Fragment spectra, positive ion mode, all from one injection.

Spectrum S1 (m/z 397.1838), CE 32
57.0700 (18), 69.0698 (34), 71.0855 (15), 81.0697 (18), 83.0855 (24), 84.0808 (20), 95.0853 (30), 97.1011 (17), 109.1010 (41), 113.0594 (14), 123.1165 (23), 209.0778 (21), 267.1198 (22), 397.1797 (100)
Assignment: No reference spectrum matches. No confident formula. By mass alone: 109.1010 C8H13+, 97.1011 C7H13+, 95.0853 C7H11+, 84.0808 C5H10N+, 83.0855 C6H11+, 81.0697 C6H9+, 71.0855 C5H11+, 69.0698 C5H9+, 57.0700 C4H9+. The spectrum may be mixed. Elutes at 357 s.

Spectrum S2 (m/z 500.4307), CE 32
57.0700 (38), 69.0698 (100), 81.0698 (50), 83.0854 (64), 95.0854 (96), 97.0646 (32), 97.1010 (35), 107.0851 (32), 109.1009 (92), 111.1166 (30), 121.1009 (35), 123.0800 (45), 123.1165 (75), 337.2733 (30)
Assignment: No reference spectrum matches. Candidate ion formulas, none certain: C29H58NO5+ 0.77. If C29H58NO5+: assigned ions: 111.1166 C8H15+, 109.1009 C8H13+, 107.0851 C8H11+, 97.1010 C7H13+, 97.0646 C6H9O+, 95.0854 C7H11+, 83.0854 C6H11+, 81.0698 C6H9+, 69.0698 C5H9+, 57.0700 C4H9+. Elutes at 363 s.

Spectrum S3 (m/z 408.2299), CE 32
69.0698 (15, C5H9+), 81.0698 (47, C6H9+), 93.0698 (10, C7H9+), 95.0854 (25, C7H11+), 107.0854 (11, C8H11+), 109.1010 (19, C8H13+), 121.1010 (17), 123.1166 (12), 135.1163 (9, C10H15+), 136.0423 (45), 137.1320 (7, C10H17+), 149.1321 (14, C11H17+), 251.0463 (100, C12H12O4P+), 391.2042 (9, C22H32O4P+)
Assignment: C22H35NO4P+; most likely C22H31O4P as [M+NH4]+. No structure assigned. Elutes at 360 s.
Chance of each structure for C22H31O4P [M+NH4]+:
0.10 Isodecyl diphenyl phosphate, CC(C)CCCCCCCOP(=O)(Oc1ccccc1)Oc1ccccc1
0.90 other

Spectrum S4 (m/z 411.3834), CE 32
57.0700 (14, C4H9+), 69.0697 (36, C5H9+), 81.0698 (27, C6H9+), 83.0854 (23, C6H11+), 95.0854 (45, C7H11+), 97.1010 (17, C7H13+), 109.1010 (100, C8H13+), 111.1164 (14, C8H15+), 121.1011 (14), 123.0799 (13), 123.1166 (42), 137.1320 (16, C10H17+), 151.1478 (36, C11H19+), 393.3793 (18)
Assignment: Best ion formula, uncertain: C26H51O3+. Elutes at 357 s.
Chance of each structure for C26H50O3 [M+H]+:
0.04 octyl (Z,12R)-12-hydroxyoctadec-9-enoate, CCCCCCCCOC(=O)CCCCCCCC=CCC(O)CCCCCC
0.04 9-oxohexacosanoic acid, CCCCCCCCCCCCCCCCCC(=O)CCCCCCCC(=O)O
0.92 other

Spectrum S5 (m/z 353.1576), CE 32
69.0697 (53, C5H9+), 81.0698 (18, C6H9+), 83.0854 (27, C6H11+), 95.0853 (32, C7H11+), 97.1010 (25, C7H13+), 109.1009 (53, C8H13+), 111.1165 (19, C8H15+), 121.1008 (12), 123.0801 (13), 123.1166 (30), 137.1323 (14, C10H17+), 151.1478 (21, C11H19+), 265.1407 (15, C13H22NaO4+), 353.1568 (100, C16H26NaO7+ (precursor))
Assignment: C16H26NaO7+; most likely C16H26O7 as [M+Na]+. No structure assigned. The spectrum may be mixed. Elutes at 356 s.

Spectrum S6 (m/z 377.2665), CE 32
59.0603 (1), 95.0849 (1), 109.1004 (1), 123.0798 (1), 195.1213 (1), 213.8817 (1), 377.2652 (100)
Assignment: Best ion formula, uncertain: C21H38NaO4+. Another ion of the same compound would help confirm this. Elutes at 354 s.

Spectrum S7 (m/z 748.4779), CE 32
60.0808 (4, C3H10N+), 86.0962 (19, C5H12N+), 124.9995 (11, C2H6O4P+), 184.0728 (100, C5H15NO4P+), 698.4394 (34, C37H65NO9P+)
Assignment: A weak lead: PC 30:3;O3, C38H70NO11P, [M+H]+. Elutes at 353 s.

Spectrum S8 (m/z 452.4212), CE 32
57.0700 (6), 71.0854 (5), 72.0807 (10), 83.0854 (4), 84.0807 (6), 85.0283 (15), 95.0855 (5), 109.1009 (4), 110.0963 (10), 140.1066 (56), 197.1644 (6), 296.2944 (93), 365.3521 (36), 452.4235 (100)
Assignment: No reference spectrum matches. Candidate ion formulas, none certain: C27H54N3O2+ 0.20. By mass alone: 110.0963 C7H12N+, 95.0855 C7H11+, 85.0283 C4H5O2+, 84.0807 C5H10N+, 72.0807 C4H10N+, 71.0854 C5H11+, 57.0700 C4H9+. Elutes at 353 s.

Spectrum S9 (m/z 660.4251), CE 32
60.0808 (5, C3H10N+), 86.0962 (21, C5H12N+), 124.9995 (11, C2H6O4P+), 184.0728 (100, C5H15NO4P+), 660.4229 (44, C34H63NO9P+ (precursor))
Assignment: A weak lead: PC 26:2;O2, C34H64NO10P, [M+H-H2O]+. Elutes at 355 s.

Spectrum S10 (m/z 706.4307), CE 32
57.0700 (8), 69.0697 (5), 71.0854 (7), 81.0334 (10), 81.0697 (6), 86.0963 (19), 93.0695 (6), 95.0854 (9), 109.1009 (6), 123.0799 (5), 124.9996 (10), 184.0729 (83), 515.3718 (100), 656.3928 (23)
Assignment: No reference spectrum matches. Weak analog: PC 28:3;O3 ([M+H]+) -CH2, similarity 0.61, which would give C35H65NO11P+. Candidate ion formulas, none certain: C35H65NO11P+ 0.26. By mass alone: 109.1009 C8H13+, 95.0854 C7H11+, 93.0695 C7H9+, 86.0963 C5H12N+, 81.0697 C6H9+, 71.0854 C5H11+, 57.0700 C4H9+. Elutes at 362 s.

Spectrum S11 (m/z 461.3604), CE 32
57.0700 (2, C4H9+), 69.0699 (2, C5H9+), 71.0854 (2, C5H11+), 85.1009 (2, C6H13+), 95.0853 (2, C7H11+), 109.1010 (2, C8H13+), 111.0048 (1, C3H4NaO3+), 123.0800 (2), 149.0225 (1), 337.2735 (3, C21H37O3+), 373.3436 (10), 399.3600 (3, C26H48NaO+), 443.3472 (12, C27H48NaO3+), 461.3573 (100, C27H50NaO4+ (precursor))
Assignment: C27H50NaO4+; most likely C27H50O4 as [M+Na]+. No structure assigned. Elutes at 356 s.

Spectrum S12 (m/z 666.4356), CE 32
60.0809 (4, C3H10N+), 86.0963 (19, C5H12N+), 124.9995 (11, C2H6O4P+), 184.0729 (100, C5H15NO4P+), 666.4345 (42, C33H65NO10P+ (precursor))
Assignment: A weak lead: PC 25:1;O2, C33H64NO10P, [M+H]+. Elutes at 357 s.

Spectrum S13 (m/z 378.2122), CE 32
55.0543 (19, C4H7+), 57.0336 (26, C3H5O+), 69.0698 (18, C5H9+), 71.0491 (20, C4H7O+), 85.0646 (23, C5H9O+), 95.0853 (17, C7H11+), 97.0647 (49, C6H9O+), 99.0439 (47, C5H7O2+), 101.0598 (24, C5H9O2+), 113.0595 (27, C6H9O2+), 115.0755 (22, C6H11O2+), 116.0706 (18), 123.0802 (24), 378.2135 (100, C17H32NO8+ (precursor))
Assignment: Ion formula C17H32NO8+; adduct and structure open. A better scan would help confirm this. Elutes at 352 s.

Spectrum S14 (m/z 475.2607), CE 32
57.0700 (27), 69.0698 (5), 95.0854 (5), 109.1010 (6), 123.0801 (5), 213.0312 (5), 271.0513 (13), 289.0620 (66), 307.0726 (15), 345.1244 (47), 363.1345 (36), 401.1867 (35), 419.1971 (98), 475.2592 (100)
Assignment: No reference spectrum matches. Candidate ion formulas, none certain: C27H40O5P+ 0.28. Losses from the precursor: C4H8 to 419.1971. By mass alone: 109.1010 C8H13+, 95.0854 C7H11+, 57.0700 C4H9+. Elutes at 357 s.

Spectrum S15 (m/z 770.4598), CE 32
86.0963 (24, C5H12N+), 146.9815 (5, C2H5NaO4P+), 184.0728 (10), 587.3912 (100), 588.3943 (7), 711.3848 (27, C35H61NaO11P+), 770.4581 (78, C38H70NNaO11P+ (precursor))
Assignment: A weak lead: PC 30:3;O3, C38H70NO11P, [M+Na]+. Another ion of the same compound would help confirm this. Elutes at 353 s.

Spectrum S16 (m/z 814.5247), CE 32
60.0808 (4, C3H10N+), 86.0963 (21, C5H12N+), 124.9995 (12, C2H6O4P+), 184.0728 (100, C5H15NO4P+), 814.5239 (28, C43H77NO11P+ (precursor))
Assignment: Best ion formula, uncertain: C43H77NO11P+. Elutes at 350 s.

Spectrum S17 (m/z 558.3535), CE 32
69.0698 (3, C5H9+), 86.0962 (16, C5H12N+), 104.1068 (82, C5H14NO+), 146.9814 (14, C2H5NaO4P+), 353.3042 (6), 499.2782 (60, C24H45NaO7P+), 558.3519 (100, C27H54NNaO7P+ (precursor))
Assignment: A weak lead: LPC 19:1, C27H54NO7P, [M+Na]+. Elutes at 354 s.

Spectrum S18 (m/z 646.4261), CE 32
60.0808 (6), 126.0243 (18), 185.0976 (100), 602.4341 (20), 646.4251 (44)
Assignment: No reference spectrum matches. No confident formula. Losses from the precursor: CO2 to 602.4341. By mass alone: 60.0808 C3H10N+. Elutes at 365 s.

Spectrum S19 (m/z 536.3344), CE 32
57.0700 (11, C4H9+), 60.0807 (9, C3H10N+), 70.0650 (19, C4H8N+), 71.0854 (9, C5H11+), 80.0493 (10, C5H6N+), 86.0963 (29, C5H12N+), 98.0599 (100, C5H8NO+), 104.1068 (80, C5H14NO+), 116.0704 (11, C5H10NO2+), 124.9994 (12, C2H6O4P+), 184.0729 (95, C5H15NO4P+), 270.0733 (18, C8H17NO7P+), 341.3045 (73, C21H41O3+), 518.3190 (30)
Assignment: A weak lead: PC 18:1, C26H50NO8P, [M+H]+. This spectrum alone may not be enough to confirm it. The spectrum may be mixed. Elutes at 359 s.

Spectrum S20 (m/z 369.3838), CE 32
57.0693 (5, C4H9+), 71.0854 (4, C5H11+), 85.1009 (3, C6H13+), 95.0853 (4, C7H11+), 109.1009 (3, C8H13+), 324.3255 (71, C21H42NO+), 369.3835 (100, C23H49N2O+ (precursor))
Assignment: [M+H]+ of C23H48N2O; probably Stearamidopropyl dimethylamine, CCCCCCCCCCCCCCCCCC(=O)NCCCN(C)C or a near isomer. Elutes at 361 s.
Chance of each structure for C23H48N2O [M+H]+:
0.72 Stearamidopropyl dimethylamine, CCCCCCCCCCCCCCCCCC(=O)NCCCN(C)C
0.10 N-[3-(dimethylamino)propyl]-16-methylheptadecanamide, CC(C)CCCCCCCCCCCCCCC(=O)NCCCN(C)C
0.18 other

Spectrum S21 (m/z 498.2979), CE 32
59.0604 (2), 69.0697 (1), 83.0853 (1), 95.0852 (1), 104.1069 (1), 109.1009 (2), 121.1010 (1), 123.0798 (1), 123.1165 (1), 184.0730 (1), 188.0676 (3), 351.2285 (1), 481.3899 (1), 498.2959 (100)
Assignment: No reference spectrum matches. No confident formula. By mass alone: 109.1009 C8H13+, 104.1069 C5H14NO+, 95.0852 C7H11+, 83.0853 C6H11+, 69.0697 C5H9+, 59.0604 C2H7N2+. Elutes at 354 s.

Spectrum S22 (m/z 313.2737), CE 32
57.0700 (14, C4H9+), 69.0698 (17, C5H9+), 71.0490 (9, C4H7O+), 81.0697 (17, C6H9+), 83.0854 (14, C6H11+), 91.0541 (19, C7H7+), 95.0853 (21, C7H11+), 97.1010 (12, C7H13+), 109.1010 (19, C8H13+), 123.0801 (9), 123.1166 (10), 149.0232 (9), 271.2263 (100, C16H31O3+), 313.2729 (20, C19H37O3+ (precursor))
Assignment: C19H37O3+; most likely C19H36O3 as [M+H]+. No structure assigned. Elutes at 350 s.

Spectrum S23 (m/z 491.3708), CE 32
59.0603 (2), 69.0699 (2, C5H9+), 81.0697 (1, C6H9+), 83.0854 (1, C6H11+), 95.0853 (2, C7H11+), 109.1007 (1, C8H13+), 111.0050 (1, C3H4NaO3+), 123.0414 (1, C5H8NaO2+), 123.0800 (1), 123.1167 (1), 403.3565 (6), 429.3705 (2, C27H50NaO2+), 473.3576 (11, C28H50NaO4+), 491.3697 (100, C28H52NaO5+ (precursor))
Assignment: C28H52NaO5+; most likely C28H52O5 as [M+Na]+. No structure assigned. Another ion of the same compound would help confirm this. Elutes at 354 s.

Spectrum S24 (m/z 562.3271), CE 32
57.0700 (1, C4H9+), 71.0728 (3), 71.0854 (1, C5H11+), 86.0962 (23, C5H12N+), 104.1067 (2, C5H14NO+), 162.9552 (18, C2H5KO4P+), 184.0726 (1), 341.3046 (3, C21H41O3+), 503.2520 (28, C23H45KO7P+), 504.2558 (1), 562.3254 (100, C26H54KNO7P+ (precursor))
Assignment: Likely the lipid LPC 18:0 (C26H54NO7P, [M+K]+). Elutes at 365 s.

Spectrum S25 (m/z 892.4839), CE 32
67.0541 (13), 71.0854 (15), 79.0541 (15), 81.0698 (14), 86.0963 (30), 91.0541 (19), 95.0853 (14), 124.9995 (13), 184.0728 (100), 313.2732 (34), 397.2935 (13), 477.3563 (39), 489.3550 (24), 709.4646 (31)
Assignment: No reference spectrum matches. No confident formula. By mass alone: 95.0853 C7H11+, 91.0541 C7H7+, 86.0963 C5H12N+, 81.0698 C6H9+, 79.0541 C6H7+, 71.0854 C5H11+, 67.0541 C5H7+. Elutes at 363 s.

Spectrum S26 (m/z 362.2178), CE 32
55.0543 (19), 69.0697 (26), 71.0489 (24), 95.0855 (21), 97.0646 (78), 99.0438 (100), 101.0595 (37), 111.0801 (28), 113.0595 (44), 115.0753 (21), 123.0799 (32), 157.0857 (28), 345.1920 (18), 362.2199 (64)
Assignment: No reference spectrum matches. Candidate ion formulas, none certain: C17H32NO7+ 0.84. The first would be C17H28O7 as [M+NH4]+. If C17H32NO7+: fragments: 345.1920 C17H29O7+, 157.0857 C8H13O3+, 115.0753 C6H11O2+, 113.0595 C6H9O2+, 111.0801 C7H11O+, 101.0595 C5H9O2+, 99.0438 C5H7O2+, 97.0646 C6H9O+, 95.0855 C7H11+, 71.0489 C4H7O+, 69.0697 C5H9+, 55.0543 C4H7+. Losses from the precursor: NH3 to 345.1920. Elutes at 356 s.

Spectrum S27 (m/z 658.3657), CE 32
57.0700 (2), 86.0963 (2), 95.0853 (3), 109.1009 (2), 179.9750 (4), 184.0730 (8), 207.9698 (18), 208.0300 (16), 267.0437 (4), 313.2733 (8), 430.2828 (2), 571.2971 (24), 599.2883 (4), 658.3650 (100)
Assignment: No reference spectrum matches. No confident formula. Losses from the precursor: C3H9N to 599.2883. By mass alone: 109.1009 C8H13+, 95.0853 C7H11+, 86.0963 C5H12N+, 57.0700 C4H9+. Elutes at 359 s.

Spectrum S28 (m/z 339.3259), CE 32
55.0544 (16, C4H7+), 57.0700 (13, C4H9+), 69.0698 (67, C5H9+), 81.0698 (25, C6H9+), 83.0854 (33, C6H11+), 95.0854 (43, C7H11+), 97.1010 (29, C7H13+), 109.1010 (50, C8H13+), 111.1166 (22, C8H15+), 121.1010 (12), 123.1166 (29), 137.1322 (30, C10H17+), 151.1478 (18, C11H19+), 339.3262 (100, C22H43O2+ (precursor))
Assignment: Tentatively 8-hydroxydocosanoic acid, CCCCCCCCCCCCCCC(O)CCCCCCC(=O)O or a related isomer (C22H44O3, [M+H-H2O]+). Likely class: Fatty Acyls. Elutes at 352 s.

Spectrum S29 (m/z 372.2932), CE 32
69.0697 (5, C5H9+), 90.0370 (7, C3H8NS+), 95.0854 (4, C7H11+), 108.0476 (33, C3H10NOS+), 308.2943 (100, C20H38NO+), 354.2812 (6, C21H40NOS+), 372.2930 (35, C21H42NO2S+ (precursor))
Assignment: Best ion formula, uncertain: C21H42NO2S+. This spectrum alone may not be enough to confirm it. Elutes at 363 s.
Chance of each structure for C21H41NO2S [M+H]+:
0.12 CCCCCCCCCCCCCCCCCC1NC(C(=O)O)CS1 (in silico)
0.88 other

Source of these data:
Organism or sample type: Mus musculus
Mass spectrometer: Thermo Q Exactive HF hybrid Orbitrap
Material: liver
Medium: standard chow diet
Study: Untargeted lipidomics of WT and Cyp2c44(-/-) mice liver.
